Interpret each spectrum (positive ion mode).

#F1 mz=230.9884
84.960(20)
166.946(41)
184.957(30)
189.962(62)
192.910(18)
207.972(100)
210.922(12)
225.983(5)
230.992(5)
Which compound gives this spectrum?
Reads as inorganic or metal-containing ion. Confidence 0.80. It comes off at 0.4 min.

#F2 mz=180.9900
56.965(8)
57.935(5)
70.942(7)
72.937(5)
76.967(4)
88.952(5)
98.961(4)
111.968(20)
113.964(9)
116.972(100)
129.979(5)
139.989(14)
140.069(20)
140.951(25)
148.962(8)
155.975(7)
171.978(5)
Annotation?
Reads as inorganic or metal-containing ion. Confidence 0.80. It comes off at 1.6 min.

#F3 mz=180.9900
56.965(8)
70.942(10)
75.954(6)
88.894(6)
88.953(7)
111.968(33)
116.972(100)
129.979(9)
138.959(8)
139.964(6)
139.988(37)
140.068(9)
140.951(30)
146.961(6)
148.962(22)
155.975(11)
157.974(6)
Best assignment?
Reads as inorganic or metal-containing ion. Confidence 0.80. It comes off at 0.7 min.

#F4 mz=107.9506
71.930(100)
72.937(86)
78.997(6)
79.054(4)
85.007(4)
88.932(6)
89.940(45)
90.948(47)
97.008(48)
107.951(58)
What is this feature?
Reads as inorganic or metal-containing ion. Confidence 0.80. It comes off at 1.6 min.

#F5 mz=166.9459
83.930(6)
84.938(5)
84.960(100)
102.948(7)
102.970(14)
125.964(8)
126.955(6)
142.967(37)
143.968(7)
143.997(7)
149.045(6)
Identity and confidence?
Reads as inorganic or metal-containing ion. Confidence 0.80. It comes off at 0.4 min.

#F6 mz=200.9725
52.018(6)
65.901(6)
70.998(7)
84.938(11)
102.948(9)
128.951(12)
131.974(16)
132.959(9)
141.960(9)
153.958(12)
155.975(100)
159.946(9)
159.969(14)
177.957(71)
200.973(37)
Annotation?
Reads as inorganic or metal-containing ion. Confidence 0.80. It comes off at 1.6 min.

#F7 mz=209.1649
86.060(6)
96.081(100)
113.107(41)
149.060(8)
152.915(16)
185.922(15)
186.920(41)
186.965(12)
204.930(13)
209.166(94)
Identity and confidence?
Ion formula probably C12H21N2O+. Confidence 0.83. It comes off at 0.9 min.
Candidates for C12H22N2O2 [M+H-H2O]+, with the chance of each: 0.19 1,8-diazacyclotetradeca-7,14-diene-7,14-diol, OC1=NCCCCCC(O)=NCCCCC1; 0.81 not listed
Peak assignments: 86.060: C4H8NO+; 96.081: C6H10N+; 113.107: C6H13N2+; 209.166: C12H21N2O+ precursor

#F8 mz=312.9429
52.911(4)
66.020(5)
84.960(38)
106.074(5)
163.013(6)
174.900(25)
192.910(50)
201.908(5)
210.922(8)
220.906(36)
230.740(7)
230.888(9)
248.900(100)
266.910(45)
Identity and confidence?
Reads as inorganic or metal-containing ion. Confidence 0.80. It comes off at 0.1 min.

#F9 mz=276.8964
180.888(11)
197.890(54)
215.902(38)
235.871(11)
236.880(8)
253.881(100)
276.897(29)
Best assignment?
Reads as inorganic or metal-containing ion. Confidence 0.80. It comes off at 1.6 min.

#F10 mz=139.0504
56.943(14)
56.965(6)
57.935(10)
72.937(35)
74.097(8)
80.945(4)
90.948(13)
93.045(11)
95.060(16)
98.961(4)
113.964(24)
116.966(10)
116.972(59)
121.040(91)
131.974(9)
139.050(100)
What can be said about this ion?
Tentatively Urocanic acid, O=C(O)C=Cc1cnc[nH]1 (C6H6N2O2, [M+H]+). It comes off at 0.3 min.

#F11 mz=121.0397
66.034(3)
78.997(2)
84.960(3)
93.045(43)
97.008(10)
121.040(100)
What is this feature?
Tentatively Urocanic acid, O=C(O)C=Cc1cnc[nH]1 (C6H6N2O2, [M+H-H2O]+). Confidence 0.60. It comes off at 0.3 min.
Candidates for C6H6N2O2 [M+H-H2O]+, with the chance of each: 0.60 Urocanic acid, O=C(O)C=Cc1cnc[nH]1; 0.40 not listed
Peak assignments: 66.034: C4H4N+; 93.045: C5H5N2+; 121.040: C6H5N2O+ precursor

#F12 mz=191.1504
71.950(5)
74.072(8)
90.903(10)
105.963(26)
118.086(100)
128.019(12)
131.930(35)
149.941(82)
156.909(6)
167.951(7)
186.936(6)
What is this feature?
No confident formula. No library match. It comes off at 0.3 min.

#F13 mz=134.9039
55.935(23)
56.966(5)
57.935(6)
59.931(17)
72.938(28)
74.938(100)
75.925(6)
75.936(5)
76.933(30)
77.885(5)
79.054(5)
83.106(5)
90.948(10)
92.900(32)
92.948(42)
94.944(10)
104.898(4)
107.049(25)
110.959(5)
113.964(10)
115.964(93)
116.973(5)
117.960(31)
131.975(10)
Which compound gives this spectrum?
Reads as inorganic or metal-containing ion. Confidence 0.80. It comes off at 1.8 min.

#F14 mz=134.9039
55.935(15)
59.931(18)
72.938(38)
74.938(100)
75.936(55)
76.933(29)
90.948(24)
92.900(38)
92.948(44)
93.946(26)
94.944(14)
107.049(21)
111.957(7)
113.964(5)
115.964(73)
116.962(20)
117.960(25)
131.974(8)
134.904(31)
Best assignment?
Reads as inorganic or metal-containing ion. Confidence 0.80. It comes off at 0.4 min.

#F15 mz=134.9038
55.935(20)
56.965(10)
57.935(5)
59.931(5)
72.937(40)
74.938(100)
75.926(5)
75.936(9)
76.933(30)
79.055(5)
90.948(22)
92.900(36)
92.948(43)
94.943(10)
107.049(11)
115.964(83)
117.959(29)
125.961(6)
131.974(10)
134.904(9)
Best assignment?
Reads as inorganic or metal-containing ion. Confidence 0.80. It comes off at 1.2 min.

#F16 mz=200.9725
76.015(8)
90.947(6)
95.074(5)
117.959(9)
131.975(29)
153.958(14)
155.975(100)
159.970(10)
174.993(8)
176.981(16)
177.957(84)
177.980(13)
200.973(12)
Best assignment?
Reads as inorganic or metal-containing ion. Confidence 0.80. It comes off at 1.1 min.

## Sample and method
Instrument: Q Exactive
Sample metadata: run type: standard; method: C18 reversed-phase UHPLC, Q Exactive, LC-MS/MS; material: Sigma chemical standard mixture
Data set: ONR - Primary - Standards
